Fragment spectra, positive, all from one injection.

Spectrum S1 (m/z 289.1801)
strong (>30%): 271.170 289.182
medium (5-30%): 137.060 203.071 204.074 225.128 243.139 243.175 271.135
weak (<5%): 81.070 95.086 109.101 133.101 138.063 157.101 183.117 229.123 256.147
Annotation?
Mass differences fit H2O to 271.170. Low-mass fragments fit 137.060 C8H9O2+, 95.086 C7H11+. No formula scored well. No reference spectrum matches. It comes off at 8.4 min.

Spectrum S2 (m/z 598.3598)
strong (>30%): 89.060 [C4H9O2+] 133.086 135.081 [C9H11O+] 161.096 [C11H13O+] 267.160 [C15H23O4+] 311.186 [C17H27O5+] 355.212 [C19H31O6+]
medium (5-30%): 87.044 [C4H7O2+] 121.065 [C8H9O+] 133.065 [C9H9O+] 177.113 [C8H17O4+] 187.112 [C13H15O+] 205.123 [C13H17O2+] 223.133 [C13H19O3+]
weak (<5%): 105.070 107.049 249.148 [C15H21O3+]
What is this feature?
[M+NH4]+ of C31H48O10; a weak lead is CC(C)(c1ccc(OCCOCCOCCOCCO)cc1)c1ccc(OCCOCCOCCOCCO)cc1 or something close to it. Likely class: Benzene and substituted derivatives. (p = 0.51). It comes off at 8.6 min.
Structure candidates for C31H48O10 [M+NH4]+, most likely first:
CC(C)(c1ccc(OCCOCCOCCOCCO)cc1)c1ccc(OCCOCCOCCOCCO)cc1: 0.37
CCC(c1ccc(OCCOCCOCCOCCO)cc1)c1ccc(OCCOCCOCCOCCO)cc1: 0.07
CC(C)(c1ccc(OCCOCCOCCO)cc1)c1ccc(OCCOCCOCCOCCO)c(CCO)c1: 0.03
none of these: 0.53

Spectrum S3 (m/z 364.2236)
strong (>30%): 107.086 [C8H11+] 121.101 [C9H13+] 134.060 [C8H8NO+] 149.096 [C10H13O+] 199.133 [C11H19O3+] 332.197 [C18H26N3O3+ (CH4O lost)]
medium (5-30%): 79.055 [C6H7+] 81.070 [C6H9+] 93.070 [C7H9+] 95.086 [C7H11+] 97.065 [C6H9O+] 99.081 [C6H11O+] 115.076 [C6H11O2+] 131.086 [C10H11+] 134.071 [C7H8N3+] 144.081 [C10H10N+] 157.123 [C9H17O2+] 167.107 [C10H15O2+]
Annotation?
C19H30N3O4+; most likely C19H29N3O4 as [M+H]+. No structure assigned. (p = 0.79). It comes off at 8.7 min.

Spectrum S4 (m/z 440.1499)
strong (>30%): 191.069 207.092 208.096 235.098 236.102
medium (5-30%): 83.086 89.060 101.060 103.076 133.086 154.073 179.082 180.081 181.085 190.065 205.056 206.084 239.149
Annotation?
Low-mass fragments fit 103.076 C5H11O2+, 101.060 C5H9O2+, 89.060 C4H9O2+, 83.086 C6H11+. No formula scored well. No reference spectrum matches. It comes off at 8.7 min.

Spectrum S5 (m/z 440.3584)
strong (>30%): 89.060 [C4H9O2+] 103.076 [C5H11O2+] 115.112 [C7H15O+] 133.086 159.138 [C9H19O2+]
medium (5-30%): 83.086 [C6H11+] 87.081 [C5H11O+] 95.086 [C7H11+] 97.101 [C7H13+] 101.060 [C5H9O2+] 104.079 116.115 131.107 [C7H15O2+] 147.102 [C7H15O3+] 160.142 173.154 [C10H21O2+] 239.149 [C10H23O6+] 395.301 [C20H43O7+ (C2H7N lost)]
Identity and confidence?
Best ion formula, uncertain: C22H50NO7+. (p = 0.50). It comes off at 8.9 min.
Structure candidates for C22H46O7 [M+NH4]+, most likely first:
CCCCCCCCCCOCCOCCOCCOCCOCCOCCO: 0.14
none of these: 0.86

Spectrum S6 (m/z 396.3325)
strong (>30%): 89.060 [C4H9O2+] 101.060 [C5H9O2+] 103.076 [C5H11O2+] 115.112 [C7H15O+] 117.091 [C6H13O2+] 143.086 [C11H11+] 159.138 [C9H19O2+] 173.154 [C10H21O2+] 195.123 [C8H19O5+] 227.107 351.275 [C18H39O6+ (C2H7N lost)]
medium (5-30%): 97.101 [C7H13+] 133.086 171.117 [C13H15+] 199.112 271.133 361.202 361.295 [C20H41O5+ (H2O + NH3 lost)]
Which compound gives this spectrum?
Best ion formula, uncertain: C20H46NO6+. (p = 0.60). It comes off at 8.9 min.
Structure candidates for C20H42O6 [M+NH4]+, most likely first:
2-[2-[2-[2-(2-decoxyethoxy)ethoxy]ethoxy]ethoxy]ethanol, CCCCCCCCCCOCCOCCOCCOCCOCCO: 0.14
none of these: 0.86

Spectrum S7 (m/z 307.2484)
strong (>30%): 81.070 [C6H9+] 93.070 [C7H9+] 95.086 [C7H11+] 105.070 [C8H9+] 107.086 [C8H11+] 109.102 [C8H13+] 115.112 [C7H15O+] 117.091 [C6H13O2+] 119.086 [C9H11+] 121.065 [C8H9O+] 133.102 135.081 [C9H11O+] 173.154 [C10H21O2+] 243.175 261.186 271.170 289.181 289.217
Identity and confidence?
C16H35O5+; most likely C16H34O5 as [M+H]+. No structure assigned. (p = 0.89). It comes off at 8.9 min.
Structure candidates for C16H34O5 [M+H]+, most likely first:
CCCCOCC(C)OCC(C)OCC(C)OCC(C)O: 0.23
2-[2-[2-(2-butoxypropoxy)propoxy]propoxy]propan-1-ol, CCCCOC(C)COC(C)COC(C)COC(C)CO: 0.07
none of these: 0.70

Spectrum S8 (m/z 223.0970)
strong (>30%): 149.024 [C8H5O3+ (C4H10O lost)]
medium (5-30%): 163.148 177.055 [C10H9O3+ (C2H6O lost)]
weak (<5%): 81.071 93.070 95.086 [C7H11+] 107.086 [C8H11+] 121.101
Annotation?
Tentatively Diethyl phthalate, CCOC(=O)c1ccccc1C(=O)OCC (C12H14O4, [M+H]+). (p = 0.66). It comes off at 9.0 min.
Structure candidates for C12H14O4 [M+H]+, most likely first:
Diethyl phthalate, CCOC(=O)c1ccccc1C(=O)OCC: 0.66
none of these: 0.34

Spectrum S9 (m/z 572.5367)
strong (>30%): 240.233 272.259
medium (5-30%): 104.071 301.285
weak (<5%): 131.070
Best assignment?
Low-mass fragments fit 104.071 C4H10NO2+. Candidate ion formulas, none certain: C33H70N3O4+ (score 0.16, explains 100%). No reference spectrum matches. It comes off at 9.2 min.

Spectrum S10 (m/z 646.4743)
strong (>30%): 89.060 [C4H9O2+] 103.076 [C5H11O2+] 115.112 [C7H15O+] 133.086 159.138 [C9H19O2+] 173.154 [C10H21O2+]
medium (5-30%): 87.044 [C4H7O2+] 87.081 [C5H11O+] 101.060 [C5H9O2+] 101.096 [C6H13O+] 117.091 [C6H13O2+] 129.092 [C7H13O2+] 131.070 [C6H11O3+] 131.107 [C7H15O2+] 145.122 [C8H17O2+] 147.102 [C7H15O3+] 177.112 [C8H17O4+] 646.480 [C31H68NO12+ (precursor)]
What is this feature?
Best ion formula, uncertain: C31H68NO12+. Another ion of the same compound would help confirm this. (p = 0.63). It comes off at 9.4 min.

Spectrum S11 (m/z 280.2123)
strong (>30%): 117.055 [C5H9O3+]
medium (5-30%): 85.101 [C6H13+] 103.076 [C5H11O2+] 179.092 [C7H15O5+] 263.186 [C13H27O5+ (NH3 lost)]
weak (<5%): 81.070 87.044 89.060 95.086 109.102 234.187 262.186
What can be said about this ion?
[M+NH4]+ of C13H26O5; a weak lead is methyl 2-[2-(2-hexoxyethoxy)ethoxy]acetate, CCCCCCOCCOCCOCC(=O)OC or something close to it. Likely class: Carboxylic acids and derivatives. (p = 0.51). It comes off at 9.4 min.
Structure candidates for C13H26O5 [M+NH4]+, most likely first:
methyl 2-[2-(2-hexoxyethoxy)ethoxy]acetate, CCCCCCOCCOCCOCC(=O)OC: 0.42
none of these: 0.58

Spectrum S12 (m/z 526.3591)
strong (>30%): 145.086 [C7H13O3+]
medium (5-30%): 87.044 [C4H7O2+] 115.076 [C6H11O2+]
weak (<5%): 203.128
Best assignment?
C25H52NO10+; most likely C25H48O10 as [M+NH4]+. No structure assigned. (p = 0.77). It comes off at 9.5 min.

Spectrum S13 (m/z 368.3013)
strong (>30%): 89.060 [C4H9O2+] 133.086 239.149 [C10H23O6+]
medium (5-30%): 151.097 [C6H15O4+] 177.113 [C8H17O4+] 195.123 [C8H19O5+] 351.275 [C18H39O6+ (NH3 lost)]
weak (<5%): 106.086 107.070 109.101
Best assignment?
Tentatively 3,6,9,12,15-Pentaoxatricosan-1-ol, CCCCCCCCOCCOCCOCCOCCOCCO (C18H38O6, [M+NH4]+). Likely class: Organooxygen compounds. (p = 0.70). It comes off at 9.5 min.
Structure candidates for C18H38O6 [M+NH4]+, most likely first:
3,6,9,12,15-Pentaoxatricosan-1-ol, CCCCCCCCOCCOCCOCCOCCOCCO: 0.70
none of these: 0.30

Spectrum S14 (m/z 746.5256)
strong (>30%): 131.070 [C6H11O3+]
medium (5-30%): 103.075 [C5H11O2+] 117.091 [C6H13O2+] 175.133 [C9H19O3+] 189.112 [C9H17O4+] 230.248 [C14H32NO+]
weak (<5%): 117.055
Identity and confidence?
C36H76NO14+; most likely C36H72O14 as [M+NH4]+. No structure assigned. (p = 0.74). It comes off at 9.8 min.
Structure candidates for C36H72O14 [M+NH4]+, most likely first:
CC(O)COC(C)COC(C)COC(C)COC(C)COC(C)COC(C)COC(C)COC(C)COC(C)COC(C)COC(C)C(=O)O (in silico): 0.10
CC(O)COC(C)COC(C)COC(C)COC(C)COC(C)COC(C)COC(C)COC(C)COC(C)COC(C)COCCC(=O)O: 0.05
none of these: 0.85

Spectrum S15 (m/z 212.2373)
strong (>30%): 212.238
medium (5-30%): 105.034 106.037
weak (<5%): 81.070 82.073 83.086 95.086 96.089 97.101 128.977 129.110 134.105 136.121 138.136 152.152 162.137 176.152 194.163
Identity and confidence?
Low-mass fragments fit 97.101 C7H13+, 83.086 C6H11+. No formula scored well. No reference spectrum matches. It comes off at 9.8 min.

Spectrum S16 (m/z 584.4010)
strong (>30%): 145.086 [C7H13O3+]
medium (5-30%): 87.044 [C4H7O2+] 97.101 [C7H13+] 115.076 [C6H11O2+] 125.096 [C8H13O+] 143.107 [C8H15O2+]
weak (<5%): 97.065 101.060 117.055
Annotation?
Best ion formula, uncertain: C28H58NO11+. (p = 0.51). It comes off at 9.9 min.

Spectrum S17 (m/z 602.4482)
strong (>30%): 89.060 [C4H9O2+] 133.086
medium (5-30%): 85.101 [C6H13+] 87.044 [C4H7O2+] 177.112 [C8H17O4+] 415.255 [C18H39O10+]
weak (<5%): 103.076 113.133 117.091 131.070 221.139
What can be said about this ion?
Tentatively CCCCCCCCCOCCOCCOCCOCCOCCOCCOCCOCCOCCOCCO (C29H60O11, [M+NH4]+). Likely class: Organooxygen compounds. (p = 0.57). It comes off at 9.9 min.
Structure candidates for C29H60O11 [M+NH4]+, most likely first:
CCCCCCCCCOCCOCCOCCOCCOCCOCCOCCOCCOCCOCCO: 0.57
none of these: 0.43

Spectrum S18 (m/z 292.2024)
strong (>30%): 134.071 [C7H8N3+]
medium (5-30%): 75.044 [C3H7O2+] 95.086 [C7H11+] 101.096 [C6H13O+] 127.112 [C8H15O+] 292.202 [C16H26N3O2+ (precursor)]
What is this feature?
Best ion formula, uncertain: C16H26N3O2+. Likely class: Benzotriazoles. (p = 0.85). It comes off at 9.9 min.

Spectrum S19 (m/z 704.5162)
strong (>30%): 85.101 [C6H13+] 89.060 [C4H9O2+] 133.086
medium (5-30%): 83.086 [C6H11+] 87.044 [C4H7O2+] 117.091 [C6H13O2+] 131.071 [C6H11O3+] 177.113 [C8H17O4+]
weak (<5%): 99.117 [C7H15+] 117.055 [C5H9O3+] 141.164 [C10H21+] 221.139 229.217 [C14H29O2+] 273.243 [C16H33O3+] 687.489 704.518 [C34H74NO13+ (precursor)]
Identity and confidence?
[M+NH4]+ of C34H70O13; a weak lead is CCCCCCCCCCOCCOCCOCCOCCOCCOCCOCCOCCOCCOCCOCCOCCO or something close to it. Likely class: Organooxygen compounds. (p = 0.54). It comes off at 10.1 min.
Structure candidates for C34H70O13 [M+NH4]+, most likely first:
CCCCCCCCCCOCCOCCOCCOCCOCCOCCOCCOCCOCCOCCOCCOCCO: 0.54
none of these: 0.46

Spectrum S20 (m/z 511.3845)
strong (>30%): 85.101 [C6H13+] 89.060 [C4H9O2+] 133.086
medium (5-30%): 83.086 [C6H11+] 87.044 [C4H7O2+] 117.055 [C5H9O3+] 117.091 [C6H13O2+] 177.113 [C8H17O4+]
weak (<5%): 81.070 [C6H9+] 95.086 99.117 107.086
What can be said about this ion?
Best ion formula, uncertain: C26H55O9+. (p = 0.64). It comes off at 10.1 min.
Structure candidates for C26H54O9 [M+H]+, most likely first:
CCCCCCCCCCOCCOCCOCCOCCOCCOCCOCCOCCO: 0.32
CC(C)CCCCCCCOCCOCCOCCOCCOCCOCCOCCOCCO: 0.03
none of these: 0.65

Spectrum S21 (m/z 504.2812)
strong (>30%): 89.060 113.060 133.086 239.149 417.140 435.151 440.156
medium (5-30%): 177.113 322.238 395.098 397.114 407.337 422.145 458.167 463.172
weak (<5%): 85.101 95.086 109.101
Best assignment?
Low-mass fragments fit 113.060 C6H9O2+, 89.060 C4H9O2+. No formula scored well. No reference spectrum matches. It comes off at 10.2 min.

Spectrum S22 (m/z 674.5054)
strong (>30%): 89.060 [C4H9O2+]
medium (5-30%): 85.101 [C6H13+] 87.044 [C4H7O2+] 103.039 [C4H7O3+] 113.133 [C8H17+] 117.091 [C6H13O2+] 133.086 157.159 [C10H21O+] 161.118 [C8H17O3+] 177.113 [C8H17O4+] 201.185 [C12H25O2+] 245.211 [C14H29O3+]
weak (<5%): 107.070 131.071 131.107
Identity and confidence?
C33H72NO12+; most likely C33H68O12 as [M+NH4]+. No structure assigned. Likely class: Organooxygen compounds. (p = 0.99). It comes off at 10.2 min.
Structure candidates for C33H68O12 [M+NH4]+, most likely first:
CCCCCCCCOCCOCCOCCOCCOCCOCCOCCOCCOCCOCCOCCOC(C)C: 0.16
none of these: 0.84

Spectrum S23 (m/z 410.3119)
strong (>30%): 85.101 [C6H13+] 89.060 [C4H9O2+] 103.039 [C4H7O3+] 103.076 [C5H11O2+] 133.086
medium (5-30%): 83.086 [C6H11+] 87.044 [C4H7O2+] 97.101 [C7H13+] 115.112 [C7H15O+] 117.091 [C6H13O2+] 121.086 [C5H13O3+] 131.071 [C6H11O3+] 173.154 [C10H21O2+] 177.113 [C8H17O4+] 207.123 [C9H19O5+] 239.150 [C10H23O6+] 253.129 [C10H21O7+] 393.324
Annotation?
[M+NH4]+ of C20H40O7; a weak lead is 2-[2-[2-[2-(2-decoxyethoxy)ethoxy]ethoxy]ethoxy]acetic acid, CCCCCCCCCCOCCOCCOCCOCCOCC(=O)O or something close to it. Likely class: Carboxylic acids and derivatives. (p = 0.59). It comes off at 10.4 min.
Structure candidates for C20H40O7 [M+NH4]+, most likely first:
2-[2-[2-[2-(2-decoxyethoxy)ethoxy]ethoxy]ethoxy]acetic acid, CCCCCCCCCCOCCOCCOCCOCCOCC(=O)O: 0.59
none of these: 0.41

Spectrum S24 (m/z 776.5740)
strong (>30%): 89.060 [C4H9O2+] 133.086
medium (5-30%): 87.044 [C4H7O2+] 115.076 [C6H11O2+] 117.091 [C6H13O2+] 131.071 [C6H11O3+] 177.113 [C8H17O4+] 591.360 [C26H55O14+]
weak (<5%): 221.139
Identity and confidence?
Best ion formula, uncertain: C38H82NO14+. Likely class: Organooxygen compounds. (p = 0.50). It comes off at 10.5 min.
Structure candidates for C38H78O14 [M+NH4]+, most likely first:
CCCCCCCCCCCCOCCOCCOCCOCCOCCOCCOCCOCCOCCOCCOCCOCCOCCO: 0.42
none of these: 0.58

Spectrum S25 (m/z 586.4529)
strong (>30%): 89.060 [C4H9O2+] 133.086
medium (5-30%): 85.101 [C6H13+] 87.044 [C4H7O2+] 117.091 [C6H13O2+] 177.112 [C8H17O4+] 569.426 [C29H61O10+ (NH3 lost)]
weak (<5%): 99.117 155.180 221.139 243.232 [C15H31O2+] 287.258 415.254 [C18H39O10+]
What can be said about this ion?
[M+NH4]+ of C29H60O10; a weak lead is CCCCCCCCCCCOCCOCCOCCOCCOCCOCCOCCOCCOCCO or something close to it. Likely class: Organooxygen compounds. (p = 0.61). It comes off at 10.6 min.
Structure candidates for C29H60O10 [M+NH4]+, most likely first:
CCCCCCCCCCCOCCOCCOCCOCCOCCOCCOCCOCCOCCO: 0.61
none of these: 0.39

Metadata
Source given for the study: environmental samples
Acquired on: Q Exactive
Sample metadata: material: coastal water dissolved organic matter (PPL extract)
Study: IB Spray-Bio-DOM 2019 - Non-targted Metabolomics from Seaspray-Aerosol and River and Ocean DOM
